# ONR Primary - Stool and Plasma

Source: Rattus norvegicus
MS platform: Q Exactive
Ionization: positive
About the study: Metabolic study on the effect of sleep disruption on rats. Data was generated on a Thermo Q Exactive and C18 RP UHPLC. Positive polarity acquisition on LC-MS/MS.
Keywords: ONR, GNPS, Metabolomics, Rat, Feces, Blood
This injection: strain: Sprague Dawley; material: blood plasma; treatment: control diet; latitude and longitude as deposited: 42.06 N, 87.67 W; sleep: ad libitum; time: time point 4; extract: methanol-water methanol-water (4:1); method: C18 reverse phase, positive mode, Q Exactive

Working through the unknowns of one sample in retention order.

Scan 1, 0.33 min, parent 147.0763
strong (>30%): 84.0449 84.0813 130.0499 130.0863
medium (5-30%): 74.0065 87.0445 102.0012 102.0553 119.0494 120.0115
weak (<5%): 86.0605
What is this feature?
Likely Glutamine, NC(=O)CCC(N)C(=O)O (C5H10N2O3, [M+H]+).

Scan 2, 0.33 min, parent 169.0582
strong (>30%): 96.0687 109.0763 124.0871 126.1027 141.0406 151.0477 [C5H8N2NaO2+ (H2O lost)] 152.0318 [C5H7NNaO3+ (NH3 lost)]
medium (5-30%): 70.0406 83.0609 [C4H7N2+ (CH3NaO3 lost)] 95.0608 [C5H7N2+ (H3NaO3 lost)] 97.0765 98.0353 124.0370 [C4H7NNaO2+ (CH3NO lost)] 125.0712 126.0299 152.0092 169.0588 [C5H10N2NaO3+ (precursor)]
weak (<5%): 141.9937 152.0689
Which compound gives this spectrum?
Likely Glutamine, NC(=O)CCC(N)C(=O)O (C5H10N2O3, [M+Na]+). Likely class: Carboxylic acids and derivatives.
Candidates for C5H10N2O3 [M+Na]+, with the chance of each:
85% Glutamine, NC(=O)CCC(N)C(=O)O
4% Isoglutamine, NC(=O)C(N)CCC(=O)O
11% other

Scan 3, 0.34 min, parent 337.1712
strong (>30%): 70.0658 [C4H8N+] 114.0916 [C6H12NO+] 114.1029 [C5H12N3+] 162.0500 164.0294 [C3H6N3O5+] 173.1396 [C7H17N4O+] 217.1296 [C8H17N4O3+]
medium (5-30%): 60.0564 72.0814 [C4H10N+] 97.0764 [C5H9N2+] 104.1074 [C5H14NO+] 112.0872 [C5H10N3+] 120.0032 131.1290 [C5H15N4+] 135.0033 [C2H3N2O5+] 156.1133 [C7H14N3O+] 164.9208 175.1198 [C6H15N4O2+] 176.0660 [C5H10N3O4+] 191.0405 [C4H7N4O5+] 191.0762 216.1232 [C10H18NO4+] 219.0824 221.0184 226.0453 257.1607 [C11H21N4O3+ (CH4O4 lost)] 280.0922 337.1710 [C12H25N4O7+ (precursor)]
weak (<5%): 62.9826 220.0668 265.0144
Identity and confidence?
C12H25N4O7+; most likely C12H24N4O7 as [M+H]+. No structure assigned. A better scan would help confirm this.
Candidates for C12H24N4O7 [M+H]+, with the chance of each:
9% N2-Fructopyranosylarginine, N=C(N)NCCCC(NCC1(O)OCC(O)C(O)C1O)C(=O)O
5% NC(N)=NCCCC(NCC(=O)C(O)C(O)C(O)CO)C(=O)O
3% NC(N)=NCCCC(NC1C(O)OC(CO)C(O)C1O)C(=O)O
83% other

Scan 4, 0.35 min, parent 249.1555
strong (>30%): 134.0325
medium (5-30%): 85.0290 [C4H5O2+] 118.0864 [C5H12NO2+]
weak (<5%): 191.0404 191.0764
Which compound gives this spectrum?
Best ion formula, uncertain: C9H21N4O4+. This ion alone may not settle the call.

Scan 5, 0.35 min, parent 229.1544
strong (>30%): 229.1546 [C11H21N2O3+ (precursor)]
medium (5-30%): 70.0658 [C4H8N+] 112.0508 142.0863 [C7H12NO2+ (C4H9NO lost)]
weak (<5%): 58.0659 [C3H8N+] 60.0816 [C3H10N+] 113.0475 113.0542 114.0552 124.0758 [C7H10NO+] 132.0656 [C5H10NO3+ (C6H11N lost)] 169.9855 170.0814 [C8H12NO3+ (C3H9N lost)]
Which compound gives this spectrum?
Best ion formula, uncertain: C11H21N2O3+.

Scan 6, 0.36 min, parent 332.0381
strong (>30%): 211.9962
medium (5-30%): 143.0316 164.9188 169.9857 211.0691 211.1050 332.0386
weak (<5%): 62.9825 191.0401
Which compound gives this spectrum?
Tentative formulas, best first: C9H19NO6PS2+ 0.11.

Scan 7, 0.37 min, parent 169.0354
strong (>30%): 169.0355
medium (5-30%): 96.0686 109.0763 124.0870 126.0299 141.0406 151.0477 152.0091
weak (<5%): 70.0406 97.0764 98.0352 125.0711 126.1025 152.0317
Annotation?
Likely Uric acid, O=c1[nH]c(=O)c2[nH]c(O)nc2[nH]1 (C5H4N4O3, [M+H]+).

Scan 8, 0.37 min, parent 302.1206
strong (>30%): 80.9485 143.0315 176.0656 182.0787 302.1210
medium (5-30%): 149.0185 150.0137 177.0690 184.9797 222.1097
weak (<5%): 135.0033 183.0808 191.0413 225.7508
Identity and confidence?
Likely CC(C)C(NC(C=O)C(O)C(O)C(O)CO)C(=O)O (C11H21NO7, [M+Na]+).

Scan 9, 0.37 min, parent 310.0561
strong (>30%): 130.0499 [C5H8NO3+] 148.0039 [C2H7NNaO3S+] 148.0426 [C5H10NO2S+] 190.0143 [C4H9NNaO4S+] 226.0142 274.0353
medium (5-30%): 81.0340 [C5H5O+] 84.0448 [C4H6NO+] 84.0813 [C5H10N+] 85.0288 [C4H5O2+] 97.0288 [C5H5O2+] 120.0115 [C3H6NO2S+] 126.0552 [C6H8NO2+] 128.0706 [C6H10NO2+] 130.0864 [C6H12NO2+] 135.0031 147.0761 147.1128 164.9316 172.0603 [C7H10NO4+] 191.0406 208.0601 225.0875 225.1228 273.1444 291.1544 292.0460 [C8H15NNaO7S+ (H2O lost)] 310.0563 [C8H17NNaO8S+ (precursor)]
weak (<5%): 127.0396 [C6H7O3+] 146.0811 [C6H12NO3+]
Annotation?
Best ion formula, uncertain: C8H17NNaO8S+. This spectrum alone may not be enough to confirm it.
Candidates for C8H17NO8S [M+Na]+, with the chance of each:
10% O=CC(NCCS(=O)(=O)O)C(O)C(O)C(O)CO (in silico)
90% other

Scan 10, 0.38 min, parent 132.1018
strong (>30%): 86.0969 [C5H12N+ (CH2O2 lost)] 90.0554 [C3H8NO2+ (C3H6 lost)]
What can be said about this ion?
Tentatively Leucine, CC(C)CC(N)C(=O)O or a related isomer (C6H13NO2, [M+H]+). Likely class: Carboxylic acids and derivatives.
Candidates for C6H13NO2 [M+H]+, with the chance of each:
55% Leucine, CC(C)CC(N)C(=O)O
6% Isoleucine, CCC(C)C(N)C(=O)O
39% other

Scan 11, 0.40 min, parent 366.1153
strong (>30%): 140.0682 [C5H11NNaO2+] 143.0314 [C4H8NaO4+] 246.0734 [C11H13NNaO4+]
medium (5-30%): 176.0658 322.1256 [C14H21NNaO6+ (CO2 lost)] 366.1158 [C15H21NNaO8+ (precursor)]
weak (<5%): 204.0183
Which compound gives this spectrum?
C15H21NNaO8+; most likely C15H21NO8 as [M+Na]+. No structure assigned.
Candidates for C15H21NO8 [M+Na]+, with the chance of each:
14% O=CC(NC(Cc1ccc(O)cc1)C(=O)O)C(O)C(O)C(O)CO (in silico)
3% O=C(O)C1(O)CC(O)C(Nc2ccccc2)C(C(O)C(O)CO)O1
83% other

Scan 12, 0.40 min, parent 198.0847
strong (>30%): 138.0525 [C5H9NNaO2+ (CH4N2O lost)] 153.0633 [C5H10N2NaO2+ (CH3NO lost)] 181.0585 [C6H10N2NaO3+ (NH3 lost)] 198.0852 [C6H13N3NaO3+ (precursor)]
medium (5-30%): 80.9484 82.9454 95.0610 [C5H7N2+] 110.0714 [C5H8N3+ (CH5NaO3 lost)] 132.9585 137.0679 [C5H10N2NaO+ (CH3NO2 lost)] 152.0699 152.0818 152.1071 155.0791 [C5H12N2NaO2+ (HNCO lost)] 156.0771 [C6H10N3O2+ (H3NaO lost)] 179.0910 180.0745 [C6H11N3NaO2+ (H2O lost)] 193.0015
weak (<5%): 50.0236 124.0784 145.0625
What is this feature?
Likely Citrulline, NC(=O)NCCCC(N)C(=O)O (C6H13N3O3, [M+Na]+).
Candidates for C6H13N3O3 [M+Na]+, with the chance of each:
83% Citrulline, NC(=O)NCCCC(N)C(=O)O
17% other

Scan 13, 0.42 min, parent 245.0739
strong (>30%): 86.0970 [C5H12N+] 132.0656 [C5H10NO3+] 245.0742 [C7H14N2NaO6+ (precursor)]
medium (5-30%): 70.0657 [C4H8N+] 86.0605 [C4H8NO+] 112.0509 115.0869 [C5H11N2O+] 143.0315 [C4H8NaO4+] 158.0813 [C7H12NO3+ (H2NNaO3 lost)] 175.1071 200.1279 203.0520 [C6H12NaO6+ (CH2N2 lost)] 228.1239
weak (<5%): 84.0816 [C5H10N+] 116.0706 [C5H10NO2+] 157.0974 182.1180 204.0558
Annotation?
C7H14N2NaO6+; most likely C7H14N2O6 as [M+Na]+. No structure assigned. A better scan would help confirm this.

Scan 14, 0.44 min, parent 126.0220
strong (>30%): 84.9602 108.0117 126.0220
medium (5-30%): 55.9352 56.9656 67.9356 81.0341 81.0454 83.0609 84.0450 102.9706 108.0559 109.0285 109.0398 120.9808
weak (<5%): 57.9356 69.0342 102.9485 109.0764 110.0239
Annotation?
C2H7NO3S, seen as [M+H]+; assigned to Taurine, NCCS(=O)(=O)O.

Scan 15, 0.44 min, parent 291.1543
strong (>30%): 84.0812 [C5H10N+] 128.0706 [C6H10NO2+]
medium (5-30%): 81.0341 [C5H5O+] 82.0656 [C5H8N+] 97.0288 [C5H5O2+] 118.0867 [C5H12NO2+] 130.0499 [C5H8NO3+] 130.0860 [C6H12NO2+] 146.0805 [C6H12NO3+] 147.1122 [C6H15N2O2+] 175.1190 208.0605 212.1278 [C11H18NO3+ (CH5NO3 lost)] 225.1233 [C11H17N2O3+ (CH6O3 lost)] 256.1161 273.1447 [C12H21N2O5+ (H2O lost)] 291.1566 [C12H23N2O6+ (precursor)]
weak (<5%): 84.0449 [C4H6NO+] 110.0605 [C6H8NO+] 127.0390 [C6H7O3+] 128.0335 [C5H6NO3+] 137.8415 225.0889
Which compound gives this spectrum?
Best ion formula, uncertain: C12H23N2O6+. Likely class: Carboxylic acids and derivatives.

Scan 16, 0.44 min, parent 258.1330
strong (>30%): 104.1073 [C5H14NO+]
medium (5-30%): 86.0970 [C5H12N+] 97.0287 [C5H5O2+] 125.0001 126.0662 140.0683 143.0575 184.0738 212.1279 [C11H18NO3+ (CH2O2 lost)] 258.1338 [C12H20NO5+ (precursor)]
weak (<5%): 112.0394 [C5H6NO2+]
Annotation?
Composition C12H20NO5+; not identified further. Likely class: Carboxylic acids and derivatives. A better scan would help confirm this.
